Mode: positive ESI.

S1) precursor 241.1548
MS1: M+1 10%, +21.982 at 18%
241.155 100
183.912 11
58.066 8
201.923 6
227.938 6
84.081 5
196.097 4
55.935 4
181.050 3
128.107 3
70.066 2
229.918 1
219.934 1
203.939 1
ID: Best ion formula, uncertain: C12H21N2O3+. Retention 4.9 min. CE 40.

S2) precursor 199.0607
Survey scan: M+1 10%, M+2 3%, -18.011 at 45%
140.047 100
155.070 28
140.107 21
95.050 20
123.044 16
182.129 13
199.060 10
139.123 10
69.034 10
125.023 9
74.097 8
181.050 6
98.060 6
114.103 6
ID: Best ion formula, uncertain: C9H11O5+. Estimated probability 0.80. Retention 4.9 min. CE 40.
Possible structures for C9H10O5 [M+H]+ (probability): Syringic acid, COc1cc(C(=O)O)cc(OC)c1O, p=10% | 3-Hydroxy-4,5-dimethoxybenzoic acid, COc1cc(C(=O)O)cc(O)c1OC, p=3% | none of these, p=87%
Assigned peaks: 69.034 = C4H5O+ | 95.050 = C6H7O+ | 123.044 = C7H7O2+ | 125.023 = C6H5O3+ | 140.047 = C7H8O3+• | 155.070 = C8H11O3+ | 181.050 = C9H9O4+ | 199.060 = C9H11O5+ precursor

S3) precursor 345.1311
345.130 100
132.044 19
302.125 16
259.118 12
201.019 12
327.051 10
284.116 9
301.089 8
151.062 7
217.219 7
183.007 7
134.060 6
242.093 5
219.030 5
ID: Losses from the precursor: HNCO to 302.125. No confident formula. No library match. The spectrum may be mixed. Retention 4.9 min. CE 40.

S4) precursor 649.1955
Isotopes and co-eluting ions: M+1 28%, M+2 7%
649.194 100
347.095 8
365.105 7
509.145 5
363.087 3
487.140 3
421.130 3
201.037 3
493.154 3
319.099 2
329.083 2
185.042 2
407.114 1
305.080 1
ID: Tentatively COc1cc(OC2OC(COC3OC(COC4OC(CO)C(O)C(O)C4O)C(O)C(O)C3O)C(O)C(O)C2O)ccc1O or a related isomer (C25H38O18, [M+Na]+). Estimated probability 0.52. Retention 4.9 min. CE 40.
Assigned peaks: 185.042 = C6H10NaO5+ | 201.037 = C6H10NaO6+ | 319.099 = C20H15O4+ | 329.083 = C21H13O4+ | 347.095 = C12H20NaO10+ | 365.105 = C12H22NaO11+ | 493.154 = C18H30NaO14+ | 649.194 = C25H38NaO18+ precursor

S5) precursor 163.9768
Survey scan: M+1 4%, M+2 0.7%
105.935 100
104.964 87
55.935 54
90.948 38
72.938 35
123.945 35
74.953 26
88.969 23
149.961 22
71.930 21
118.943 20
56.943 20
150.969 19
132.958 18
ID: Likely inorganic or metal-containing ion. Estimated probability 0.80. Retention 4.9 min. CE 40.

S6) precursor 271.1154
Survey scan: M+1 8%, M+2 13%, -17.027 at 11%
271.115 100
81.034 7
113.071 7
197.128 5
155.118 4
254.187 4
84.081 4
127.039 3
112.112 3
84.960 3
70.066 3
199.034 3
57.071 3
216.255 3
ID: By mass alone: 113.071 C5H9N2O+, 112.112 C7H14N+, 84.081 C5H10N+, 81.034 C5H5O+, 70.066 C4H8N+, 57.071 C4H9+. Formula candidates: C9H15N6O4+ 0.10. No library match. Retention 4.9 min. CE 40.

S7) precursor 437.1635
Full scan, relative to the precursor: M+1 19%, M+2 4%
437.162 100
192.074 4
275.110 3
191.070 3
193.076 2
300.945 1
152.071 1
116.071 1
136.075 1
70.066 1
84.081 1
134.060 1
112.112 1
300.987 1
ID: Losses from the precursor: C6H10O5 to 275.110. By mass alone: 116.071 C5H10NO2+, 112.112 C7H14N+, 84.081 C5H10N+, 70.066 C4H8N+. No confident formula. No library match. Retention 4.9 min. CE 40.

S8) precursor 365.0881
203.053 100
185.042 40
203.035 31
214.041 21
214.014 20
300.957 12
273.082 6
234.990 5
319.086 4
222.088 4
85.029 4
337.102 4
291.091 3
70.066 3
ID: Best ion formula, uncertain: C12H22NaO9S+. Estimated probability 0.51. The spectrum may be mixed. Retention 4.9 min. CE 40.
Assigned peaks: 203.035 = C6H12NaO4S+ | 203.053 = C6H12NaO6+ | 234.990 = C5H8NaO7S+

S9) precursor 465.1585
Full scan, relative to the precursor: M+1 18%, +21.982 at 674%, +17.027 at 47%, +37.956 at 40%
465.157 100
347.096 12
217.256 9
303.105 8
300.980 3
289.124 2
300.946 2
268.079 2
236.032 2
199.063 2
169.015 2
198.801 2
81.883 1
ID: Best ion formula, uncertain: C17H30NaO13+. Estimated probability 0.61. Retention 4.9 min. CE 40.
Assigned peaks: 236.032 = C11H8O6+• | 303.105 = C11H20NaO8+ | 347.096 = C12H20NaO10+ | 465.157 = C17H30NaO13+ precursor

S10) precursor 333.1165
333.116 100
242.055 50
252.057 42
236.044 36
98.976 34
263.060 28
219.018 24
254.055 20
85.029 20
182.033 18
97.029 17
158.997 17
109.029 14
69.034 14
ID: Ion formula C12H22NaO9+; adduct and structure open. This scan alone may not settle the call. The spectrum may be mixed. Retention 4.9 min. CE 40.

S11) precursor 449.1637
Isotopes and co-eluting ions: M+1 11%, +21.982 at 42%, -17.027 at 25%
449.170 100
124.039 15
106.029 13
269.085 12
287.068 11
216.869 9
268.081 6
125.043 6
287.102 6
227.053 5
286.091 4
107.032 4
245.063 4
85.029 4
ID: By mass alone: 85.029 C4H5O2+. No confident formula. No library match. Retention 4.9 min. CE 40.

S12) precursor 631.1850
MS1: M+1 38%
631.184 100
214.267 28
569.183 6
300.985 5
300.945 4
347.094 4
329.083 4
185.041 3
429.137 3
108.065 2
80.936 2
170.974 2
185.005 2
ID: Best ion formula, uncertain: C25H36NaO17+. Retention 4.9 min. CE 40.

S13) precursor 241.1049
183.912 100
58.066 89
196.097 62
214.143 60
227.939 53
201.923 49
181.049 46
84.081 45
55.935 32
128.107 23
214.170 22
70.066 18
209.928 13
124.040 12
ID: By mass alone: 84.081 C5H10N+, 70.066 C4H8N+, 58.066 C3H8N+. No confident formula. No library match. The spectrum may be mixed. Retention 4.9 min. CE 40.

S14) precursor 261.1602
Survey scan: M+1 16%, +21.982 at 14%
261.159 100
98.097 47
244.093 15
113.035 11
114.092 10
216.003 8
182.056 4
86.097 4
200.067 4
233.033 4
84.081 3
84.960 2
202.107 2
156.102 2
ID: Best ion formula, uncertain: C15H21N2O2+. Estimated probability 0.63. Retention 4.9 min. CE 40.
Assigned peaks: 84.081 = C5H10N+ | 86.097 = C5H12N+ | 98.097 = C6H12N+ | 113.035 = C4H5N2O2+ | 114.092 = C6H12NO+ | 156.102 = C8H14NO2+ | 261.159 = C15H21N2O2+ precursor

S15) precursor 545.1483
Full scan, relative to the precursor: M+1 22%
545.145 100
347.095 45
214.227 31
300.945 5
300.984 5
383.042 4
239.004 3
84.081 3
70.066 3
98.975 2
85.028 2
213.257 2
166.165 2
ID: By mass alone: 85.028 C4H5O2+, 84.081 C5H10N+, 70.066 C4H8N+. No confident formula. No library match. Retention 4.9 min. CE 40.

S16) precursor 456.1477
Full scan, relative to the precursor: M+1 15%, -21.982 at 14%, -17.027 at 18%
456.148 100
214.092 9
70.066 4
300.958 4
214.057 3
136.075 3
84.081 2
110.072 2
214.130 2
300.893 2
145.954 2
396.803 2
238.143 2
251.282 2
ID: By mass alone: 110.072 C5H8N3+, 84.081 C5H10N+, 70.066 C4H8N+. No confident formula. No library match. Retention 4.9 min. CE 40.

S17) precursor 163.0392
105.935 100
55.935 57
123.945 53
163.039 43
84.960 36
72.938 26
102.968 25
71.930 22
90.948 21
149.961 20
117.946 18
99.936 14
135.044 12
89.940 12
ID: Likely inorganic or metal-containing ion. This scan alone may not settle the call. Estimated probability 0.78. The spectrum may be mixed. Retention 4.9 min. CE 40.

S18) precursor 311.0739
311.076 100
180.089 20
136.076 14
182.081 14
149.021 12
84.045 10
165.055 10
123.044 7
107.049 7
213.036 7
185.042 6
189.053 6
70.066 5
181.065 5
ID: Losses from the precursor: C6H10O5 to 149.021. By mass alone: 84.045 C4H6NO+, 70.066 C4H8N+. No confident formula. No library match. The spectrum may be mixed. Retention 4.9 min. CE 40.

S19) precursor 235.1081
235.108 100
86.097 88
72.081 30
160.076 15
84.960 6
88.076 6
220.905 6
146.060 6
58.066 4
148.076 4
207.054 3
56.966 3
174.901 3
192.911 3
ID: Ion formula C12H15N2O3+; adduct and structure open. This scan alone may not settle the call. The spectrum may be mixed. Retention 4.9 min. CE 40.

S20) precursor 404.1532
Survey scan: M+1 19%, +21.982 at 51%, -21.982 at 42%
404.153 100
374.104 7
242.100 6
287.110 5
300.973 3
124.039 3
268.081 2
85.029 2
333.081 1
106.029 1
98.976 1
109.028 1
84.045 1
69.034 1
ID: Likely formula C15H27NO10 ([M+Na]+, ion C15H27NNaO10+). This scan alone may not settle the call. Estimated probability 0.87. Retention 5.0 min. CE 40.
Possible structures for C15H27NO10 [M+Na]+ (probability): CC(C)(COC1OC(CO)C(O)C(O)C1O)C(O)C(=O)NCCC(=O)O, p=15% | none of these, p=85%
Assigned peaks: 69.034 = C4H5O+ | 84.045 = C4H6NO+ | 85.029 = C4H5O2+ | 106.029 = C6H4NO+ | 109.028 = C6H5O2+ | 124.039 = C6H6NO2+ | 242.100 = C9H17NNaO5+ | 268.081 = C12H14NO6+ | 287.110 = C11H20NaO7+ | 333.081 = C11H18NaO10+ | 404.153 = C15H27NNaO10+ precursor

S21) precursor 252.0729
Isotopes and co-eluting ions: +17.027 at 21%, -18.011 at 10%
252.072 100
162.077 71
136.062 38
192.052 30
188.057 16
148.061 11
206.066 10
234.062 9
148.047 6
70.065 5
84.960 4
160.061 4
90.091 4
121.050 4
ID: [M+H]+ of C9H9N5O4; best candidate, uncertain: 2-(9H-purin-6-ylamino)butanedioic acid, O=C(O)CC(Nc1ncnc2[nH]cnc12)C(=O)O. Estimated probability 0.69. Retention 5.0 min. CE 40.
Possible structures for C9H9N5O4 [M+H]+ (probability): 2-(9H-purin-6-ylamino)butanedioic acid, O=C(O)CC(Nc1ncnc2[nH]cnc12)C(=O)O, p=69% | none of these, p=31%
Assigned peaks: 162.077 = C7H8N5+ | 188.057 = C8H6N5O+ | 192.052 = C7H6N5O2+ | 252.072 = C9H10N5O4+ precursor

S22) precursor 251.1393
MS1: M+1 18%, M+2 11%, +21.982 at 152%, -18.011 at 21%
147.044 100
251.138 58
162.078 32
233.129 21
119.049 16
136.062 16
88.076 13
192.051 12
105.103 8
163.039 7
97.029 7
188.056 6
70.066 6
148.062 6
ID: Likely formula C13H18N2O3 ([M+H]+, ion C13H19N2O3+). Estimated probability 0.79. Retention 5.0 min. CE 40.
Possible structures for C13H18N2O3 [M+H]+ (probability): 1-Coumaroyl-2-hydroxyputrescine, NCCC(O)CNC(=O)C=Cc1ccc(O)cc1, p=12% | NCCCCN(O)C(=O)C=Cc1ccc(O)cc1, p=4% | none of these, p=84%
Assigned peaks: 70.066 = C4H8N+ | 88.076 = C4H10NO+ | 97.029 = C5H5O2+ | 105.103 = C4H13N2O+ | 119.049 = C8H7O+ | 147.044 = C9H7O2+ | 163.039 = C9H7O3+ | 233.129 = C13H17N2O2+ | 251.138 = C13H19N2O3+ precursor

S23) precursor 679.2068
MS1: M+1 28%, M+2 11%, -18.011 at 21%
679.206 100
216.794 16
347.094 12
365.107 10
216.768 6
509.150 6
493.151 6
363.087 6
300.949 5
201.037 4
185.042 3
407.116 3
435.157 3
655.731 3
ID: Likely formula C26H40O19 ([M+Na]+, ion C26H40NaO19+). This scan alone may not settle the call. Estimated probability 0.92. Retention 5.0 min. CE 40.
Assigned peaks: 185.042 = C6H10NaO5+ | 201.037 = C6H10NaO6+ | 347.094 = C12H20NaO10+ | 363.087 = C21H15O6+ | 365.107 = C12H22NaO11+ | 407.116 = C14H24NaO12+ | 679.206 = C26H40NaO19+ precursor

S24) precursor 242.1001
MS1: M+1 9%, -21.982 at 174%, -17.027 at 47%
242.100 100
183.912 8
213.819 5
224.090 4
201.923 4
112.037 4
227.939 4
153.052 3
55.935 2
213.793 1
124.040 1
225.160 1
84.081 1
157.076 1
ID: Ion formula C9H17NNaO5+; adduct and structure open. Retention 5.0 min. CE 40.

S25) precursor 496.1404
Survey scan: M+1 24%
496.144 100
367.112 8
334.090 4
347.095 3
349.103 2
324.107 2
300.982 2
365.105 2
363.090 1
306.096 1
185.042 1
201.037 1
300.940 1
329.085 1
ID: Likely formula C20H27NO12 ([M+Na]+, ion C20H27NNaO12+). Class: Organooxygen compounds. Estimated probability 0.82. Retention 5.0 min. CE 40.
Assigned peaks: 185.042 = C6H10NaO5+ | 201.037 = C6H10NaO6+ | 306.096 = C13H17NNaO6+ | 329.085 = C12H18NaO9+ | 334.090 = C14H17NNaO7+ | 347.095 = C12H20NaO10+ | 349.103 = C13H19NO10+• | 363.090 = C12H20NaO11+ | 365.105 = C12H22NaO11+ | 367.112 = C13H21NO11+• | 496.144 = C20H27NNaO12+ precursor

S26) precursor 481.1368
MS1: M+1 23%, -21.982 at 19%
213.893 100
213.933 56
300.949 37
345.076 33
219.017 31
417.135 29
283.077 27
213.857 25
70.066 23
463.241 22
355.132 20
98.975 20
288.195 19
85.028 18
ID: By mass alone: 85.028 C4H5O2+, 70.066 C4H8N+. No confident formula. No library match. Retention 5.0 min. CE 40.

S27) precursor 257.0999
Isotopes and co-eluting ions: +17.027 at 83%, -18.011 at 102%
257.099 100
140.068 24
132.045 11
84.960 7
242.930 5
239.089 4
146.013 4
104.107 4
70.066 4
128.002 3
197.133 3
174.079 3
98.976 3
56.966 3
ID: Losses from the precursor: H2O to 239.089. By mass alone: 104.107 C5H14NO+, 70.066 C4H8N+. No confident formula. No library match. Retention 5.0 min. CE 40.

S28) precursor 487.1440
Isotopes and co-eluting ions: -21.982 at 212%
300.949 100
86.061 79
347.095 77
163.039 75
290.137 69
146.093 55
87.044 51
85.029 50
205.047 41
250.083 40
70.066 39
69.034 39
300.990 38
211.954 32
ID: Losses from the precursor: C12H20O10 to 163.039. By mass alone: 146.093 C5H12N3O2+, 87.044 C4H7O2+, 86.061 C4H8NO+, 85.029 C4H5O2+, 70.066 C4H8N+, 69.034 C4H5O+. No confident formula. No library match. Retention 5.0 min. CE 40.

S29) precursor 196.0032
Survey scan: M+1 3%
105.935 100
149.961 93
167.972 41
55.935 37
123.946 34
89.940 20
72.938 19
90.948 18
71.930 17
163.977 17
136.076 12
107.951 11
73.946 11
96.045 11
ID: Likely inorganic or metal-containing ion. Estimated probability 0.80. Retention 5.0 min. CE 40.

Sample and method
Species: Triticum aestivum
Mass spectrometer: Thermo Q Exactive HF-X Orbitrap
Sample: method: positive polarity, C18; strain: Zhengmai 7698; extract: 80% methanol; material: grain; chromatography: Reversed phase; Thermo Hypersil GOLD C18 (100 x 2.1mm, 1.9um); cultivar: ZM7698
Data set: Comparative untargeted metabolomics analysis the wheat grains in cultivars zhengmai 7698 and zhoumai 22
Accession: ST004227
